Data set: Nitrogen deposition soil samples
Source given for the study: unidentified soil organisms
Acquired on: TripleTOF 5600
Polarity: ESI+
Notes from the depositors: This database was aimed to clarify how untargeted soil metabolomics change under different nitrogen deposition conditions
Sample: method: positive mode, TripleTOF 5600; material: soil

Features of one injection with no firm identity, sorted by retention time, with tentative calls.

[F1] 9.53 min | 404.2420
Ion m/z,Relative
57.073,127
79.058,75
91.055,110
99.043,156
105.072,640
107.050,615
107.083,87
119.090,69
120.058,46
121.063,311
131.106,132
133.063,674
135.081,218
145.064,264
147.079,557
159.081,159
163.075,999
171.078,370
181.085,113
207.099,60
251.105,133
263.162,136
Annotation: Composition C23H34NO5+; not identified further. This scan alone may not settle the call.

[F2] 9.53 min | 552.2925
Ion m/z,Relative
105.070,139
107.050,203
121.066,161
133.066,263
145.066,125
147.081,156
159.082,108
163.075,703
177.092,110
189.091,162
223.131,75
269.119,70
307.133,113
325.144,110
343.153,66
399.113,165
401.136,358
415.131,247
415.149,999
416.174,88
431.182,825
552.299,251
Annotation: Best ion formula, uncertain: C32H42NO7+. This scan alone may not settle the call.

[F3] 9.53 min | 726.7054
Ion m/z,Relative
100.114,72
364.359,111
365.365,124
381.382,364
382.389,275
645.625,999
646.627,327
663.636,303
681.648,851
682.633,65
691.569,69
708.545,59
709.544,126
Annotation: Neutral losses: C2H7N to 681.648. Fragments with one fitting formula: 100.114 C6H14N+. Formula: undetermined. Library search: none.

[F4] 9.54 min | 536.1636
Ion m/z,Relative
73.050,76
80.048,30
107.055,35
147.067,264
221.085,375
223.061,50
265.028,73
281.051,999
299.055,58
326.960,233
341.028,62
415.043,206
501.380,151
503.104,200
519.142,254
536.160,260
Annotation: Likely siloxane background ion.

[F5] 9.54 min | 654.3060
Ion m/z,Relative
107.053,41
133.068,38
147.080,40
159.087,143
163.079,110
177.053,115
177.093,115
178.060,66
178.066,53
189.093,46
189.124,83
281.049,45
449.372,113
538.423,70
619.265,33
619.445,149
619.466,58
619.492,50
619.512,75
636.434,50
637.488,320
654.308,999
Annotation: Best ion formula, uncertain: C39H44NO8+. This scan alone may not settle the call. Much of the strong signal is not assigned to this ion.

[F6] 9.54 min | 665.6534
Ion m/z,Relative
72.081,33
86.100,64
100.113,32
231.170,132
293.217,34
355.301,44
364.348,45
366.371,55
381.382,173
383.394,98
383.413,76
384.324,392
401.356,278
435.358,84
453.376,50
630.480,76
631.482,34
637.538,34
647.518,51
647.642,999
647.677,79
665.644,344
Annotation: C42H85N2O3+; most likely C42H84N2O3 as [M+H]+. No structure assigned. This scan alone may not settle the call.
Peaks:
647.642 = C42H83N2O2+ (loss of H2O)
381.382 = C24H49N2O+
355.301 = C25H39O+
231.170 = C11H23N2O3+
Candidates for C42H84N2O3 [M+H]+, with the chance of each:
CCCCCCCCCCCCCCCCCC(=O)NCCCCCCNC(=O)CCCCCCCCCCC(O)CCCCCC (in silico), p=0.13
CCCCCCCCCCCCCCCCCC(=O)NCCCCCCNC(=O)CC(O)CCCCCCCCCCCCCCC (in silico), p=0.03
something else, p=0.84

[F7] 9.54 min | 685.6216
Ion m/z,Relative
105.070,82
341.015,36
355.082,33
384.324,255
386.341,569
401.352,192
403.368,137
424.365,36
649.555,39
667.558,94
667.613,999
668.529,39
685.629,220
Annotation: C44H81N2O3+; most likely C44H80N2O3 as [M+H]+. No structure assigned. Likely class: Fatty Acyls.
Peaks:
685.629 = precursor
667.613 = C44H79N2O2+ (loss of H2O)
403.368 = C26H47N2O+
401.352 = C26H45N2O+
386.341 = C26H44NO+
105.070 = C8H9+
Candidates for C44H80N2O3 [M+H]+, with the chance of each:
CCCCCCCCCCCCCCCCCC(=O)NCc1cccc(CNC(=O)CCCCCCCCCCC(O)CCCCCC)c1, p=0.16
CCCCCCCCCCCCCCCCCC(=O)NCc1cccc(CNC(=O)CCCCCCCCCCCCCCCCCO)c1 (in silico), p=0.03
something else, p=0.81

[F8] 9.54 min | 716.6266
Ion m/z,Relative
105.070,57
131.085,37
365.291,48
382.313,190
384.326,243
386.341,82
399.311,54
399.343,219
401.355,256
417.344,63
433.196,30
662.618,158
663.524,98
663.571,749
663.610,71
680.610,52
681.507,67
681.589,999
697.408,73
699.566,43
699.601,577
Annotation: Neutral losses: NH3 to 699.601, H2O + NH3 to 681.589. Fragments with one fitting formula: 105.070 C8H9+. Formula: undetermined. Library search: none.

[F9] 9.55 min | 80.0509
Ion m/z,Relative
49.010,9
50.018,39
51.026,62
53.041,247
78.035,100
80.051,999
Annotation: Composition C5H6N+; not identified further.

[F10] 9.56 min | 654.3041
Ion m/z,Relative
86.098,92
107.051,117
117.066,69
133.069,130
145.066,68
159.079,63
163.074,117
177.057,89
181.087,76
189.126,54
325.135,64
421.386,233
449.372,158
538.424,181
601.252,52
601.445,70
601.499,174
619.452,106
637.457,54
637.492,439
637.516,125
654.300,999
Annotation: Fragments with one fitting formula: 107.051 C7H7O+, 86.098 C5H12N+. Formula: undetermined. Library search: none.

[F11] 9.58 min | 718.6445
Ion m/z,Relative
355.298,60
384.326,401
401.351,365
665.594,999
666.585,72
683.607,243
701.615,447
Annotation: C44H84N3O4+; most likely C44H80N2O4 as [M+NH4]+. No structure assigned.
Peaks:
701.615 = C44H81N2O4+ (loss of NH3)
683.607 = C44H79N2O3+ (loss of H2O + NH3)
665.594 = C44H77N2O2+ (loss of 2 H2O + NH3)
384.326 = C26H42NO+
Candidates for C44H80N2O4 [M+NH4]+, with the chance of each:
CCCCCCC(O)CCCCCCCCCCC(=O)NCc1cccc(CNC(=O)CCCCCCCCCCC(O)CCCCCC)c1, p=0.30
CCCCCCC(O)CCCCCCCCCCC(=O)NCc1ccc(CNC(=O)CCCCCCCCCCC(O)CCCCCC)cc1, p=0.08
something else, p=0.62

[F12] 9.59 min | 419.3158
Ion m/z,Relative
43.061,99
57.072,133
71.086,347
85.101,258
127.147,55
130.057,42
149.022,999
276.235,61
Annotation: Composition C26H43O4+; not identified further. This scan alone may not settle the call.

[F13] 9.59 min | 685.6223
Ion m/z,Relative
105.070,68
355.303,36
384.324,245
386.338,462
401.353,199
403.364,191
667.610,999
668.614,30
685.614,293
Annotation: C44H81N2O3+; most likely C44H80N2O3 as [M+H]+. No structure assigned.
Peaks:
667.610 = C44H79N2O2+ (loss of H2O)
401.353 = C26H45N2O+
384.324 = C26H42NO+
105.070 = C8H9+
Candidates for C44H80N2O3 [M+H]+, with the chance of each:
CCCCCCCCCCCCCCCCCC(=O)NCc1cccc(CNC(=O)CCCCCCCCCCC(O)CCCCCC)c1, p=0.16
CCCCCCCCCCCCCCCCCC(=O)NCc1cccc(CNC(=O)CCCCCCCCCCCCCCCCCO)c1 (in silico), p=0.03
something else, p=0.81

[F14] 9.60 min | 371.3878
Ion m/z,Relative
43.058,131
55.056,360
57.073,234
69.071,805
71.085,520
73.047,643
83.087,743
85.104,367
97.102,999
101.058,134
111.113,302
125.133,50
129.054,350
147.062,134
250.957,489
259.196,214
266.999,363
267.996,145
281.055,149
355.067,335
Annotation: Composition C24H51O2+; not identified further. This scan alone may not settle the call.

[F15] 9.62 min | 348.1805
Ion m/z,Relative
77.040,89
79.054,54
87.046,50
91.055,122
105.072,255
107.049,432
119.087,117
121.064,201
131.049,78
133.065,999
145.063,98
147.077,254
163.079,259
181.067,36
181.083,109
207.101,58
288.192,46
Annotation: C19H26NO5+; most likely C19H22O5 as [M+NH4]+. No structure assigned.
Peaks:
207.101 = C12H15O3+ (loss of C7H11NO2)
133.065 = C9H9O+
131.049 = C9H7O+
107.049 = C7H7O+
91.055 = C7H7+
79.054 = C6H7+
77.040 = C6H5+
Candidates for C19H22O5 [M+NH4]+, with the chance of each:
OCC(O)COc1ccc(Cc2ccc(OCC3CO3)cc2)cc1, p=0.18
OCC(O)COc1ccccc1Cc1ccccc1OCC1CO1, p=0.06
OCC(O)COc1ccccc1Cc1ccc(OCC2CO2)cc1, p=0.05
something else, p=0.71

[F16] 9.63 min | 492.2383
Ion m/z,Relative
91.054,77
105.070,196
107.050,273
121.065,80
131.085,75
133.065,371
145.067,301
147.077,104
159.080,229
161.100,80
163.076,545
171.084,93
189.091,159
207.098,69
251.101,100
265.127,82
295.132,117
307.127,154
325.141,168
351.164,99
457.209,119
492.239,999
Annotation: C29H34NO6+; most likely C29H30O6 as [M+NH4]+. No structure assigned.
Peaks:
492.239 = precursor
295.132 = C19H19O3+ (loss of C10H15NO3)
189.091 = C12H13O2+
163.076 = C10H11O2+
159.080 = C11H11O+
133.065 = C9H9O+
131.085 = C10H11+
121.065 = C8H9O+
107.050 = C7H7O+
105.070 = C8H9+
91.054 = C7H7+
Candidates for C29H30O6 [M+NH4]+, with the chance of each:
c1ccc(OCC2CO2)c(Cc2cccc(Cc3ccccc3OCC3CO3)c2OCC2CO2)c1, p=0.09
CC(c1ccc(OCC2CO2)cc1)(c1ccc(OCC2CO2)cc1)c1ccc(OCC2CO2)cc1, p=0.06
c1cc(OCC2CO2)ccc1Cc1ccc(Cc2ccc(OCC3CO3)cc2)c(OCC2CO2)c1, p=0.04
something else, p=0.81

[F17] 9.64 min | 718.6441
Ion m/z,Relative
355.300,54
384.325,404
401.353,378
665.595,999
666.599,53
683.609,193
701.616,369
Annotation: C44H84N3O4+; most likely C44H80N2O4 as [M+NH4]+. No structure assigned.
Peaks:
701.616 = C44H81N2O4+ (loss of NH3)
683.609 = C44H79N2O3+ (loss of H2O + NH3)
665.595 = C44H77N2O2+ (loss of 2 H2O + NH3)
401.353 = C26H45N2O+
355.300 = C25H39O+
Candidates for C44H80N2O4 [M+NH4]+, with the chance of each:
CCCCCCC(O)CCCCCCCCCCC(=O)NCc1cccc(CNC(=O)CCCCCCCCCCC(O)CCCCCC)c1, p=0.30
CCCCCCC(O)CCCCCCCCCCC(=O)NCc1ccc(CNC(=O)CCCCCCCCCCC(O)CCCCCC)cc1, p=0.08
something else, p=0.62

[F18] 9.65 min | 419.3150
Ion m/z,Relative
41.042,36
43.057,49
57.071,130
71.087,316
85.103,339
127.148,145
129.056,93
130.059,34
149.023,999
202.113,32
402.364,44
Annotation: C26H43O4+; most likely C26H42O4 as [M+H]+. No structure assigned. This scan alone may not settle the call.
Peaks:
149.023 = C8H5O3+
129.056 = C6H9O3+
127.148 = C9H19+
Candidates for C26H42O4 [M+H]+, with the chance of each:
Diisononyl phthalate, CC(C)CCCCCCOC(=O)c1ccccc1C(=O)OCCCCCCC(C)C, p=0.23
Bis(3,5,5-trimethylhexyl) phthalate, CC(CCOC(=O)c1ccccc1C(=O)OCCC(C)CC(C)(C)C)CC(C)(C)C, p=0.07
Octyl decyl phthalate, CCCCCCCCCCOC(=O)c1ccccc1C(=O)OCCCCCCCC, p=0.03
something else, p=0.67

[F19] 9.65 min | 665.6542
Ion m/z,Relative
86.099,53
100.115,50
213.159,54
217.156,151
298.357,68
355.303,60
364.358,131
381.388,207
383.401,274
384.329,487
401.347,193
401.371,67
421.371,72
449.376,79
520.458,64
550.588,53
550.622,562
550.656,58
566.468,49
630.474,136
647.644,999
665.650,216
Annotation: C42H85N2O3+; most likely C42H84N2O3 as [M+H]+. No structure assigned. This scan alone may not settle the call.
Peaks:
665.650 = precursor
647.644 = C42H83N2O2+ (loss of H2O)
383.401 = C24H51N2O+
381.388 = C24H49N2O+
364.358 = C24H46NO+
355.303 = C25H39O+
217.156 = C10H21N2O3+
213.159 = C11H21N2O2+
Candidates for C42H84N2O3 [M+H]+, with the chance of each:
CCCCCCCCCCCCCCCCCC(=O)NCCCCCCNC(=O)CCCCCCCCCCC(O)CCCCCC (in silico), p=0.15
CCCCCCCCCCCCCCCCCC(=O)NCCCCCCNC(=O)CC(O)CCCCCCCCCCCCCCC (in silico), p=0.03
something else, p=0.82

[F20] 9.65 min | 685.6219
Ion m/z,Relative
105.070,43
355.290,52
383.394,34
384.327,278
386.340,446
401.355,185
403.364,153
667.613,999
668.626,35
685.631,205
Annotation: C44H81N2O3+; most likely C44H80N2O3 as [M+H]+. No structure assigned.
Peaks:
685.631 = precursor
667.613 = C44H79N2O2+ (loss of H2O)
401.355 = C26H45N2O+
386.340 = C26H44NO+
384.327 = C26H42NO+
105.070 = C8H9+
Candidates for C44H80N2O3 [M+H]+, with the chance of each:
CCCCCCCCCCCCCCCCCC(=O)NCc1cccc(CNC(=O)CCCCCCCCCCC(O)CCCCCC)c1, p=0.16
CCCCCCCCCCCCCCCCCC(=O)NCc1cccc(CNC(=O)CCCCCCCCCCCCCCCCCO)c1 (in silico), p=0.03
something else, p=0.81

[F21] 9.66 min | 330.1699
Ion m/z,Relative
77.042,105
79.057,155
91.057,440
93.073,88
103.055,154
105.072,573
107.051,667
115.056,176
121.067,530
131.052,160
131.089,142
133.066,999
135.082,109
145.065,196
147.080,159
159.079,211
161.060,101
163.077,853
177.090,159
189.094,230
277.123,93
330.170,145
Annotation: Composition C19H24NO4+; not identified further. This ion alone may not settle the call. Much of the strong signal is not assigned to this ion.

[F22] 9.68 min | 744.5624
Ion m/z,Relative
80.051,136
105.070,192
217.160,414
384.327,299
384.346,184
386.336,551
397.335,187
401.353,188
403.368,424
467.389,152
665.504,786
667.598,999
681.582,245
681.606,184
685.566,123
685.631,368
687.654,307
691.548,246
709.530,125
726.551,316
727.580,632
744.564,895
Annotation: Best ion formula, uncertain: C41H78NO10+. This scan alone may not settle the call.
